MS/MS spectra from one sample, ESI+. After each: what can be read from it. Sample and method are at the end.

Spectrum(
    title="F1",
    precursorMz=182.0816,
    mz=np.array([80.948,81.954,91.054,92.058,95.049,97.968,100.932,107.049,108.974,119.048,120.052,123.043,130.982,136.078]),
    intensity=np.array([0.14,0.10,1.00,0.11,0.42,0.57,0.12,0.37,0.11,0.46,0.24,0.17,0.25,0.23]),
    ann=["","","C7H7+ (loss of C2H5NO3)","","C6H7O+ (loss of C3H5NO2)","","","C7H7O+ (loss of C2H5NO2)","","C8H7O+ (loss of CH5NO2)","","C7H7O2+ (loss of C2H5NO)","","C8H10NO+ (loss of CH2O2)"]
)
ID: Ion C9H12NO3+, likely [M+H]+ of C9H11NO3; structure open. tR 22 s.
Possible structures for C9H11NO3 [M+H]+ (probability): 0.32 Tyrosine, NC(Cc1ccc(O)cc1)C(=O)O | 0.04 o-Tyrosine, NC(Cc1ccccc1O)C(=O)O | 0.64 not listed

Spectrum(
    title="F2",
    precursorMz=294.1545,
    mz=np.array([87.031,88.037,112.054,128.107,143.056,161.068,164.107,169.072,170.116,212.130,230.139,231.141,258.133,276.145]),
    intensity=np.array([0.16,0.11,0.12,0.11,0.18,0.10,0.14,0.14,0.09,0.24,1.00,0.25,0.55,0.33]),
    ann=["","","","C7H14NO+","","","C10H14NO+","C5H13O6+","C9H16NO2+","C11H18NO3+ (loss of CH6O4)","C11H20NO4+ (loss of CH2O2 + H2O)","","C12H20NO5+ (loss of 2 H2O)","C12H22NO6+ (loss of H2O)"]
)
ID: Ion C12H24NO7+, likely [M+H]+ of C12H23NO7; structure open. tR 23 s.

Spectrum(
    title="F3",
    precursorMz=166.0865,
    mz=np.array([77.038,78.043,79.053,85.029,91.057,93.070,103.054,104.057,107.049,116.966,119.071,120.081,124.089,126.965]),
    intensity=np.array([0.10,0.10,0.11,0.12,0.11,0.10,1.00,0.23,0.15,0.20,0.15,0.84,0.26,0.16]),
    ann=["C6H5+ (loss of C3H7NO2)","","C6H7+ (loss of C3H5NO2)","C4H5O2+ (loss of C5H7N)","","C7H9+ (loss of C2H3NO2)","C8H7+ (loss of CH5NO2)","","C7H7O+ (loss of C2H5NO)","","","C8H10N+ (loss of CH2O2)","",""]
)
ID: Ion C9H12NO2+, likely [M+H]+ of C9H11NO2; structure open. tR 30 s.

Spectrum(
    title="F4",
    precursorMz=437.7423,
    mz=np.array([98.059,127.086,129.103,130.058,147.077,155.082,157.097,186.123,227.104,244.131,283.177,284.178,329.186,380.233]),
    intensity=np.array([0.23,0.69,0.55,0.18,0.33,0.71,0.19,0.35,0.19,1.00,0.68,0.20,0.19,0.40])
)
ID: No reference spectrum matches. No formula scored well. tR 34 s.

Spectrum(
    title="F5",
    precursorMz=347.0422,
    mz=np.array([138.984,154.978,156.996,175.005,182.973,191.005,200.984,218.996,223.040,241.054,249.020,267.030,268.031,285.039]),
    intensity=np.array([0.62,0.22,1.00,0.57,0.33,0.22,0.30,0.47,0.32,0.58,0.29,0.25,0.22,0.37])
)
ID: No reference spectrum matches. Formula candidates: C12H10F3N4O3S+ (100% of fragment height). Losses from the precursor: C6H10O4 to 200.984. tR 49 s.

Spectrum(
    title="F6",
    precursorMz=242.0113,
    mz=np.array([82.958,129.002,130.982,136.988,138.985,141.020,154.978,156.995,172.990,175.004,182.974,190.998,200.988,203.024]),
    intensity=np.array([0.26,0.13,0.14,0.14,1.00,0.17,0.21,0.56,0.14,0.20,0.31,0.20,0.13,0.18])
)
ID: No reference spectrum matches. Formula candidates: C9H8NO5S+ (78% of fragment height). If right, neutral C9H7NO5S, [M+H]+. Under C9H8NO5S+: assigned ions: 200.988 C7H5O5S+, 172.990 C6H5O4S+, 156.995 C6H5O3S+, 141.020 C6H5O4+, 130.982 C4H3O3S+, 129.002 C5H5O2S+. tR 50 s.

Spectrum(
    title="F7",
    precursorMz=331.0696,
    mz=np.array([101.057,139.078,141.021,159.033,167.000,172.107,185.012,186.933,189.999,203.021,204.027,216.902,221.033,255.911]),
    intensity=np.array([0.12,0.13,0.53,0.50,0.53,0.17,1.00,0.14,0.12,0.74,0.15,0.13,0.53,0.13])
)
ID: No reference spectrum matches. Formula candidates: C11H15N4O6S+ (82% of fragment height). Losses from the precursor: C6H10O4 to 185.012. tR 51 s.

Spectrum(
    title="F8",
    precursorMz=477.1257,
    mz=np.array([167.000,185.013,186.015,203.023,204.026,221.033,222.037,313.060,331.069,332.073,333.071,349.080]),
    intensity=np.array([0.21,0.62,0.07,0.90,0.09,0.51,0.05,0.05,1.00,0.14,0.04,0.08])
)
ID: Likely metal adduct ion. tR 52 s.

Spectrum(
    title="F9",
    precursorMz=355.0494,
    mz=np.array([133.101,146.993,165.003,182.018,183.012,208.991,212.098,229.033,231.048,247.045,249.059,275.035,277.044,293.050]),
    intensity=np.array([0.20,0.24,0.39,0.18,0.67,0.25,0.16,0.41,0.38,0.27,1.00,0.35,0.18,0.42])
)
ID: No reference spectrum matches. No formula scored well. Losses from the precursor: C6H10O4 to 208.991. tR 54 s.

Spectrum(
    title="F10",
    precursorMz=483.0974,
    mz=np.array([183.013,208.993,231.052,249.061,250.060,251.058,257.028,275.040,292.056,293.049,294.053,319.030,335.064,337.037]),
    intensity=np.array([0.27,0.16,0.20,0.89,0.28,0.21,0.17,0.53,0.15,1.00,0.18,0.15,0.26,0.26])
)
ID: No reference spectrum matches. Formula candidates: C21H23O11S+ (100% of fragment height). Losses from the precursor: C6H10O4 to 337.037. tR 56 s.

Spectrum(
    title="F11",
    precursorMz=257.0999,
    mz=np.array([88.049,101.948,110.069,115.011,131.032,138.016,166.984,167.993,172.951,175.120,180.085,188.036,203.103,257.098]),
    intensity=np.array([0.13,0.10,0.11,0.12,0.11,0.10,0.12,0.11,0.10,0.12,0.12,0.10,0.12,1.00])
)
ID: The ion is C10H18NaO6+. This ion alone may not settle the call. tR 148 s.

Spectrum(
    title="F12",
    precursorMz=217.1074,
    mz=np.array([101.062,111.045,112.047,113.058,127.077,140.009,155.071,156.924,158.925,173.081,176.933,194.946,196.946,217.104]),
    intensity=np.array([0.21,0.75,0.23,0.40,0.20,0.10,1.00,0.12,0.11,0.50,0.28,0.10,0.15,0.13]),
    ann=["","C6H7O2+","","C6H9O2+","C7H11O2+ (loss of C3H6O3)","","C8H11O3+ (loss of C2H6O2)","","","C8H13O4+ (loss of C2H4O)","","","",""]
)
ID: Ion formula probably C10H17O5+. tR 149 s.

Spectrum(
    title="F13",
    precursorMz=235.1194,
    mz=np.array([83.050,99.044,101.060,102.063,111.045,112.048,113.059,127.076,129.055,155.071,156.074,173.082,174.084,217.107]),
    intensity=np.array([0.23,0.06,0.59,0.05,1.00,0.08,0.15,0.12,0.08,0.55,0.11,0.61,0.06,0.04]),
    ann=["C5H7O+","C5H7O2+","C5H9O2+","","C6H7O2+","","C6H9O2+","C7H11O2+","C6H9O3+","C8H11O3+ (loss of C2H8O3)","","C8H13O4+ (loss of C2H6O2)","","C10H17O5+ (loss of H2O)"]
)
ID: [M+H]+ of C10H18O6; best candidate, uncertain: 6-[2-(2-hydroxyethoxy)ethoxy]-6-oxohexanoic acid, O=C(O)CCCCC(=O)OCCOCCO. tR 151 s.
Possible structures for C10H18O6 [M+H]+ (probability): 0.51 6-[2-(2-hydroxyethoxy)ethoxy]-6-oxohexanoic acid, O=C(O)CCCCC(=O)OCCOCCO | 0.18 bis(2-hydroxyethyl) hexanedioate, O=C(CCCCC(=O)OCCO)OCCO | 0.31 not listed

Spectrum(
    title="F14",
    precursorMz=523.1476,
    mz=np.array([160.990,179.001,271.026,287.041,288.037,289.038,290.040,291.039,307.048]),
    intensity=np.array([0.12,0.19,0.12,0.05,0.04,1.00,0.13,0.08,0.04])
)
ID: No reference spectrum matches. Formula candidates: C22H27N4O9S+ (100% of fragment height). tR 152 s.

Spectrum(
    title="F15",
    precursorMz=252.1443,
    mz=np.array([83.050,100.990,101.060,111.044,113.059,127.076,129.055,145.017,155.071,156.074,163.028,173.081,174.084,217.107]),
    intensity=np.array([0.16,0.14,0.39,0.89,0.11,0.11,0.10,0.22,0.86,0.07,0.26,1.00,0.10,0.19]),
    ann=["C5H7O+","","C5H9O2+","C6H7O2+","C6H9O2+","C7H11O2+","C6H9O3+","","C8H11O3+ (loss of C2H11NO3)","","","C8H13O4+ (loss of C2H9NO2)","","C10H17O5+ (loss of H2O + NH3)"]
)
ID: [M+NH4]+ of C10H18O6; best candidate, uncertain: 6-[2-(2-hydroxyethoxy)ethoxy]-6-oxohexanoic acid, O=C(O)CCCCC(=O)OCCOCCO. tR 158 s.
Possible structures for C10H18O6 [M+NH4]+ (probability): 0.57 6-[2-(2-hydroxyethoxy)ethoxy]-6-oxohexanoic acid, O=C(O)CCCCC(=O)OCCOCCO | 0.15 bis(2-hydroxyethyl) hexanedioate, O=C(CCCCC(=O)OCCO)OCCO | 0.28 not listed

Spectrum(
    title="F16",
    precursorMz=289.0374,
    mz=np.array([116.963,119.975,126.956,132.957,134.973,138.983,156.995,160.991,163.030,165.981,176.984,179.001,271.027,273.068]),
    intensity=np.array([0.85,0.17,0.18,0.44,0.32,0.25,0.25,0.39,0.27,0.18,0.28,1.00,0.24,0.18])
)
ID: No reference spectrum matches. No formula scored well. Losses from the precursor: H2O to 271.027, C5H8O4 to 156.995. tR 159 s.

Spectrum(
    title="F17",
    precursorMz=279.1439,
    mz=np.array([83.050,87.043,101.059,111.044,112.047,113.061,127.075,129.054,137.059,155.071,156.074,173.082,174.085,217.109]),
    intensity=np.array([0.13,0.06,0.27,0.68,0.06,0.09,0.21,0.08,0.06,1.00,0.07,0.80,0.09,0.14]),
    ann=["C5H7O+","C4H7O2+","C5H9O2+","C6H7O2+","","C6H9O2+","C7H11O2+","C6H9O3+","C8H9O2+","","","C8H13O4+","","C10H17O5+ (loss of C2H6O2)"]
)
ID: The ion is C12H23O7+. Likely class: Fatty Acyls. tR 171 s.

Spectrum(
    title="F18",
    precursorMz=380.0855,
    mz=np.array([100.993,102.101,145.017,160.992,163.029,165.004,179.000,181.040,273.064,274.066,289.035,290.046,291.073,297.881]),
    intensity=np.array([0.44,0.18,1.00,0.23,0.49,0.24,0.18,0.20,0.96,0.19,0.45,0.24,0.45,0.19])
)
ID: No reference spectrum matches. Formula candidates: C12H19N3O9P+ (82% of fragment height). Fragments with one fitting formula: 102.101 C4H12N3+. tR 171 s.

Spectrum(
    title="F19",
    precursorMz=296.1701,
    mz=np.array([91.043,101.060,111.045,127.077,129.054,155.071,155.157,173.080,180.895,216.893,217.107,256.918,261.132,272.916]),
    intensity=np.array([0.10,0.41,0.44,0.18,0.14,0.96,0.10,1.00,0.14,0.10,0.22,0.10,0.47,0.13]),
    ann=["","C5H9O2+","C6H7O2+","C7H11O2+","C6H9O3+","C8H11O3+","","","","","C10H17O5+ (loss of C2H9NO2)","","C12H21O6+ (loss of H2O + NH3)",""]
)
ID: Ion formula probably C12H26NO7+. tR 176 s.
Possible structures for C12H22O7 [M+NH4]+ (probability): 0.37 6-[2-[2-(2-hydroxyethoxy)ethoxy]ethoxy]-6-oxohexanoic acid, O=C(O)CCCCC(=O)OCCOCCOCCO | 0.63 not listed

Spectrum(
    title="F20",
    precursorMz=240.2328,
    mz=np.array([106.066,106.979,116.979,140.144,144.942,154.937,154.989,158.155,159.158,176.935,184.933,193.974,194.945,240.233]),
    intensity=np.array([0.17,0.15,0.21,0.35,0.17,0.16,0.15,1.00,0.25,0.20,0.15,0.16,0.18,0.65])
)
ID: Ion formula probably C15H30NO+. A better scan would help confirm this. Some main peaks are unassigned, so the spectrum may be mixed. tR 182 s.

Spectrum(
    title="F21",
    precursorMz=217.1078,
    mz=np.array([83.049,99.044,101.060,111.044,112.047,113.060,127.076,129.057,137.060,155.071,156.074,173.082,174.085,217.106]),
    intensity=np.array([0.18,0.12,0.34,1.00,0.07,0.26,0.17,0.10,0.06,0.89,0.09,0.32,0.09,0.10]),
    ann=["C5H7O+","C5H7O2+","C5H9O2+","C6H7O2+","","C6H9O2+","C7H11O2+ (loss of C3H6O3)","C6H9O3+ (loss of C4H8O2)","C8H9O2+ (loss of C2H8O3)","C8H11O3+ (loss of C2H6O2)","","C8H13O4+ (loss of C2H4O)","","C10H17O5+ precursor"]
)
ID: The ion is C10H17O5+. tR 184 s.

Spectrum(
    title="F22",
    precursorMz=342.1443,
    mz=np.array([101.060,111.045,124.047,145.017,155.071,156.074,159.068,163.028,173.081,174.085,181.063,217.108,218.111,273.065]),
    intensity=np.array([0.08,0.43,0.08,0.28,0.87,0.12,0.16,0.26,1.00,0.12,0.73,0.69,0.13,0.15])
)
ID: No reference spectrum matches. Formula candidates: C18H20N3O4+ (85% of fragment height). If right, neutral C18H19N3O4, [M+H]+. Under C18H20N3O4+: assigned ions: 181.063 C8H9N2O3+, 173.081 C8H13O4+, 155.071 C8H11O3+, 111.045 C6H7O2+, 101.060 C5H9O2+. tR 186 s.

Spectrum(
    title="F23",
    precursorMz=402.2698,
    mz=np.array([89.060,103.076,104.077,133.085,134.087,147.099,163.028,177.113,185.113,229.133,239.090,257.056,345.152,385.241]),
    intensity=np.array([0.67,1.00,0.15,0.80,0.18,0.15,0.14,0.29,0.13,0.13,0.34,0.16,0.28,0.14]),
    ann=["C4H9O2+","C5H11O2+","","C6H13O3+","","","","C8H17O4+","","","","","","C17H37O9+ (loss of NH3)"]
)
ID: [M+NH4]+ of C17H36O9; best candidate, uncertain: COCCOCCOCCOCCOCCOCCOCCOCCO. tR 189 s.
Possible structures for C17H36O9 [M+NH4]+ (probability): 0.51 COCCOCCOCCOCCOCCOCCOCCOCCO | 0.49 not listed

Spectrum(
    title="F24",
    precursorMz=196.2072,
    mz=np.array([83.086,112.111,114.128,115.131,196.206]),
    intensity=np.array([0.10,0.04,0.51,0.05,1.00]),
    ann=["C6H11+ (piece *C1CCCCC1)","C7H14N+ (piece *N(C)C1CCCCC1)","C7H16N+ (piece *N(C)C1CCCCC1)","","C13H26N+ precursor"]
)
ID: [M+H]+ of C13H25N, probably N,N-Dicyclohexylmethylamine, CN(C1CCCCC1)C1CCCCC1. A better scan would help confirm this. tR 195 s.
Possible structures for C13H25N [M+H]+ (probability): 0.78 N,N-Dicyclohexylmethylamine, CN(C1CCCCC1)C1CCCCC1 | 0.22 not listed

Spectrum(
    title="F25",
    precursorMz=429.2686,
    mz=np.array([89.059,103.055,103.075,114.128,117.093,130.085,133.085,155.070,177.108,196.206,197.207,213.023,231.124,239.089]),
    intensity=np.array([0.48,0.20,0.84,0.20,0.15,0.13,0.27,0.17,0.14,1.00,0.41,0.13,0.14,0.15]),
    ann=["C4H9O2+","C8H7+","C5H11O2+","","C6H13O2+","","C6H13O3+","C8H11O3+","","","","C5H9O9+","C11H19O5+",""]
)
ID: The ion is C19H41O10+. This ion alone may not settle the call. tR 196 s.

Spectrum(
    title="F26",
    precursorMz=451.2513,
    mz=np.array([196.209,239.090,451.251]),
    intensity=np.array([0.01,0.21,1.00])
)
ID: [M+Na]+ of C19H40O10; best candidate, uncertain: nonaethylene glycol monomethyl ether, COCCOCCOCCOCCOCCOCCOCCOCCOCCO. This ion alone may not settle the call. tR 197 s.

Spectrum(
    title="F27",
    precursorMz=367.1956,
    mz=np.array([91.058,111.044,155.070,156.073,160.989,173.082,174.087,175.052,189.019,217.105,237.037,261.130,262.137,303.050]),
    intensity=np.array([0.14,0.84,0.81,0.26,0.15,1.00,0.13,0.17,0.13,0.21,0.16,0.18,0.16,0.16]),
    ann=["","C6H7O2+","C8H11O3+","","","C8H13O4+","","","","","","","",""]
)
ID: Ion formula probably C16H31O9+. tR 199 s.
Possible structures for C16H30O9 [M+H]+ (probability): 0.20 O=C(O)CCCCC(=O)OCCOCCOCCOCCOCCO | 0.80 not listed

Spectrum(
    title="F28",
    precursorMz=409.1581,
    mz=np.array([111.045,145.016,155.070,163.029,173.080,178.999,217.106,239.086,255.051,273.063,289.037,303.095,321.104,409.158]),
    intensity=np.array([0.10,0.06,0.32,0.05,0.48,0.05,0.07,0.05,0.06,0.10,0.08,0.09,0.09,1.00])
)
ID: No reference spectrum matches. No formula scored well. tR 206 s.

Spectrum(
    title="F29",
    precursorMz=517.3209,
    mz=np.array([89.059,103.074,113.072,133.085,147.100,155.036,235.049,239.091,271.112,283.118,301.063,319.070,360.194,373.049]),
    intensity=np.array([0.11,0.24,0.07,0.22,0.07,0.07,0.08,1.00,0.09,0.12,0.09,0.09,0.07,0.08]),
    ann=["C4H9O2+","C5H11O2+","","C6H13O3+","","C7H7O4+","","C12H15O5+","","C14H19O6+","","","",""]
)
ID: [M+H]+ of C23H48O12; best candidate, uncertain: COCCOCCOCCOCCOCCOCCOCCOCCOCCOCCOCCO. tR 209 s.
Possible structures for C23H48O12 [M+H]+ (probability): 0.51 COCCOCCOCCOCCOCCOCCOCCOCCOCCOCCOCCO | 0.49 not listed

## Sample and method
MS platform: maXis
Run type: blank
Method: C18 reversed phase, positive mode, LC-MS/MS, maXis Impact
Study: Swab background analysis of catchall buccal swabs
